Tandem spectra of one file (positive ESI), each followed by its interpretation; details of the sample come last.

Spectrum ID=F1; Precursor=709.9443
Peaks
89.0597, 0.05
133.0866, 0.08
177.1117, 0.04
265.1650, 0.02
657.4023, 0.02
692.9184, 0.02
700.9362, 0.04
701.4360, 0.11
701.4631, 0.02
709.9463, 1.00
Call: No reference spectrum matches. No confident formula. Neutral losses: NH3 to 692.9184. Low-mass fragments fit 133.0866 C6H13O3+, 89.0597 C4H9O2+. tR 17.9 min.

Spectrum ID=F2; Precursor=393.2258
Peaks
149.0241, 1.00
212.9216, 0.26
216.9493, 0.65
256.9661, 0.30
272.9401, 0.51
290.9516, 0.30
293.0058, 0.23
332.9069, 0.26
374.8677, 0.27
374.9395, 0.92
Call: Tentative composition C22H33O6+. Some main peaks are unassigned, so the spectrum may be mixed. tR 18.8 min.

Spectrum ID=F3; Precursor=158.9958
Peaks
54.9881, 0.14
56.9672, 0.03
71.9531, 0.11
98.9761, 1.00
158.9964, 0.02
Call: Reads as inorganic or metal-containing ion. (p = 0.80). tR 18.8 min.

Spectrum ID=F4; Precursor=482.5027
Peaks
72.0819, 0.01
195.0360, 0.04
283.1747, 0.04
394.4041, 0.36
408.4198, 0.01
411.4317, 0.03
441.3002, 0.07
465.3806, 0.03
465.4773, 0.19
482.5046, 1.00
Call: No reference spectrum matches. Candidate ion formulas, none certain: C30H64N3O+ 0.93. Top candidate: [M+H]+ of C30H63N3O. Under C30H64N3O+: fragment formulas: 465.4773 C30H61N2O+, 411.4317 C26H55N2O+, 408.4198 C27H54NO+, 394.4041 C26H52NO+. Neutral losses: NH3 to 465.4773. tR 15.3 min.

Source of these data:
Species: Mus musculus
Time: 36 weeks of age
Method: QTOF positive mode
Genotype: wild type
Material: sciatic nerve
Treatment: high-fat diet (54% kcal lard)
Strain: BTBR
Title: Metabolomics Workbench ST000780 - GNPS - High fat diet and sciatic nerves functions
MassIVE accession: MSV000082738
